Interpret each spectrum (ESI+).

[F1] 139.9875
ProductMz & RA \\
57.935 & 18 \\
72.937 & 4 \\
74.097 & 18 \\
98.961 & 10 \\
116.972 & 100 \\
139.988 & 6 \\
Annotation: Likely inorganic or metal-containing ion. A better scan would help confirm this. Observed at 456 s.

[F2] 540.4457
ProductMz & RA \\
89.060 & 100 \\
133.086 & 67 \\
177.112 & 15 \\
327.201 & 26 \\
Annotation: [M+NH4]+ of C28H58O8; a weak lead is CCCCCCCCCCCCCCOCCOCCOCCOCCOCCOCCOCCO or something close to it. Likely class: Organooxygen compounds. Observed at 463 s.
Assigned peaks: 327.201 C14H31O8+
Candidates for C28H58O8 [M+NH4]+, with the chance of each: CCCCCCCCCCCCCCOCCOCCOCCOCCOCCOCCOCCO, p=0.61 | not listed, p=0.39

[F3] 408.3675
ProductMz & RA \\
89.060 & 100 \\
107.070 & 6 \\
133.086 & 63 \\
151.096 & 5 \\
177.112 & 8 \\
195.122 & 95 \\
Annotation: [M+NH4]+ of C22H46O5; a weak lead is 2-[2-[2-(2-tetradecoxyethoxy)ethoxy]ethoxy]ethanol, CCCCCCCCCCCCCCOCCOCCOCCOCCO or something close to it. Likely class: Organooxygen compounds. Observed at 468 s.
Assigned peaks: 107.070 C4H11O3+ | 151.096 C6H15O4+ | 195.122 C8H19O5+
Candidates for C22H46O5 [M+NH4]+, with the chance of each: 2-[2-[2-(2-tetradecoxyethoxy)ethoxy]ethoxy]ethanol, CCCCCCCCCCCCCCOCCOCCOCCOCCO, p=0.65 | not listed, p=0.35

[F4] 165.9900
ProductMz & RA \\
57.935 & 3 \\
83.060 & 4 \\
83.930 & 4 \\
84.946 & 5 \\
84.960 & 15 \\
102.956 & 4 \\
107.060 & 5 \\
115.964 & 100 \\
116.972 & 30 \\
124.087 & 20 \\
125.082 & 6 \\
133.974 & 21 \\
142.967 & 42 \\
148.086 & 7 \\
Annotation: Likely inorganic or metal-containing ion. Observed at 467 s.

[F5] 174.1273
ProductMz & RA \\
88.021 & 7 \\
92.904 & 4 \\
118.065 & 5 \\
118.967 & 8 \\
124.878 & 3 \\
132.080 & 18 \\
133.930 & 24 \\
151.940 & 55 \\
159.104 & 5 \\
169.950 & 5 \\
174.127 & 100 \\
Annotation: Composition C12H16N+; not identified further. A better scan would help confirm this. Observed at 462 s.

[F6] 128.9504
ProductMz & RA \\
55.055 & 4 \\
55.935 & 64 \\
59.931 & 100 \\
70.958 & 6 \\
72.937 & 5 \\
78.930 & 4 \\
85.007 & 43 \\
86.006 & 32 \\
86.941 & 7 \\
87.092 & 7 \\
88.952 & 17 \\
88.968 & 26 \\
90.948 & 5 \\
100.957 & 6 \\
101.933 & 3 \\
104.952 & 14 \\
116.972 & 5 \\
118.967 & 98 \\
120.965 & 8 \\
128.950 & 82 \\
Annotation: Likely inorganic or metal-containing ion. Observed at 457 s.

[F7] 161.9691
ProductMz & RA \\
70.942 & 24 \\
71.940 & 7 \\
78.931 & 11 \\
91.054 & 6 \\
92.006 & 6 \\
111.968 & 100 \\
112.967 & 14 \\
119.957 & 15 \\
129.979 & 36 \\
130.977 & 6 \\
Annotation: Likely inorganic or metal-containing ion. Observed at 451 s.

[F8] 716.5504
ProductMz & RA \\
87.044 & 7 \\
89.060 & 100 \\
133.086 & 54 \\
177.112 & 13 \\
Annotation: Ion C36H78NO12+, likely [M+NH4]+ of C36H74O12; structure open. Likely class: Organooxygen compounds. Observed at 458 s.
Assigned peaks: 87.044 C4H7O2+ | 89.060 C4H9O2+ | 133.086 C6H13O3+ | 177.112 C8H17O4+
Candidates for C36H74O12 [M+NH4]+, with the chance of each: CCCCCCCCCCCCCCOCCOCCOCCOCCOCCOCCOCCOCCOCCOCCOCCO, p=0.46 | not listed, p=0.54

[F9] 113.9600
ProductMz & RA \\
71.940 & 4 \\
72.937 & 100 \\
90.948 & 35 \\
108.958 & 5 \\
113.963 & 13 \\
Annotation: Likely inorganic or metal-containing ion. Observed at 456 s.

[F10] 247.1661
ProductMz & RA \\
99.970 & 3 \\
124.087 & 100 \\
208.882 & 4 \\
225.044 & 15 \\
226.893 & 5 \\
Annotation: Ion formula probably C12H19N6+. A better scan would help confirm this. Observed at 454 s.
Assigned peaks: 124.087 C6H10N3+

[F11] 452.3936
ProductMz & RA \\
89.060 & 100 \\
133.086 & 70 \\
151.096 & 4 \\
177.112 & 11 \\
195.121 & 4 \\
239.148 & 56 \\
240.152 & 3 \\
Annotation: [M+NH4]+ of C24H50O6; probably CCCCCCCCCCCCCCOCCOCCOCCOCCOCCO or a near isomer. Likely class: Organooxygen compounds. Observed at 466 s.
Assigned peaks: 239.148 C10H23O6+
Candidates for C24H50O6 [M+NH4]+, with the chance of each: CCCCCCCCCCCCCCOCCOCCOCCOCCOCCO, p=0.74 | not listed, p=0.26

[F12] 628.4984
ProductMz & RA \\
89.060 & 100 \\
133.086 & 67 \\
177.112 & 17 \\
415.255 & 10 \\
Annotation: [M+NH4]+ of C32H66O10; a weak lead is CCCCCCCCCCCCCCOCCOCCOCCOCCOCCOCCOCCOCCOCCO or something close to it. Likely class: Organooxygen compounds. Observed at 460 s.
Assigned peaks: 89.060 C4H9O2+ | 133.086 C6H13O3+ | 177.112 C8H17O4+
Candidates for C32H66O10 [M+NH4]+, with the chance of each: CCCCCCCCCCCCCCOCCOCCOCCOCCOCCOCCOCCOCCOCCO, p=0.66 | not listed, p=0.34

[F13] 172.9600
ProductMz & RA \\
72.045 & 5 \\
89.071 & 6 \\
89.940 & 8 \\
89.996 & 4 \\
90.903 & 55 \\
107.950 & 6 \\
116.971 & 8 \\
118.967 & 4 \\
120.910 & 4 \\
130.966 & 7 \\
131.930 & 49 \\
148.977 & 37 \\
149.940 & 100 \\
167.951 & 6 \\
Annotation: Likely inorganic or metal-containing ion. Observed at 457 s.

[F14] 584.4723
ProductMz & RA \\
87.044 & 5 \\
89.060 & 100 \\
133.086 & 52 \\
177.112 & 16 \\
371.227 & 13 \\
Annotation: [M+NH4]+ of C30H62O9; a weak lead is CCCCCCCCCCCCCCOCCOCCOCCOCCOCCOCCOCCOCCO or something close to it. Likely class: Organooxygen compounds. Observed at 462 s.
Assigned peaks: 87.044 C4H7O2+ | 89.060 C4H9O2+ | 133.086 C6H13O3+ | 177.112 C8H17O4+ | 371.227 C16H35O9+
Candidates for C30H62O9 [M+NH4]+, with the chance of each: CCCCCCCCCCCCCCOCCOCCOCCOCCOCCOCCOCCOCCO, p=0.60 | not listed, p=0.40

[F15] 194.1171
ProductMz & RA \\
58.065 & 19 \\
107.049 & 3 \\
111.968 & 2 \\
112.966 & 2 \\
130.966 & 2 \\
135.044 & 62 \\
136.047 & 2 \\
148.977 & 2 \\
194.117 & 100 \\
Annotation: [M]+ of C11H16NO2; best candidate, uncertain: (4-carboxyphenyl)methyl-trimethylazanium, C[N+](C)(C)Cc1ccc(C(=O)O)cc1. Observed at 463 s.
Assigned peaks: 58.065 C3H8N+ | 107.049 C7H7O+ (C4H9NO lost) | 135.044 C8H7O2+ (C3H9N lost) | 194.117 C11H16NO2+ precursor
Candidates for C11H16NO2 [M]+, with the chance of each: (4-carboxyphenyl)methyl-trimethylazanium, C[N+](C)(C)Cc1ccc(C(=O)O)cc1, p=0.57 | (3-carboxyphenyl)methyl-trimethylazanium, C[N+](C)(C)Cc1cccc(C(=O)O)c1, p=0.06 | not listed, p=0.37

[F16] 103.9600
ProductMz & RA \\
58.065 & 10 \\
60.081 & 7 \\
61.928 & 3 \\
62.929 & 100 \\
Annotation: Likely inorganic or metal-containing ion. Observed at 467 s.

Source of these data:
Sample origin: Mus musculus
MS platform: Q Exactive
Preparation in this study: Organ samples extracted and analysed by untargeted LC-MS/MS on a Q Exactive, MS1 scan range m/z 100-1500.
Material: heart
Sex: female
Study: ABX 3D Mouse Plates 22-28
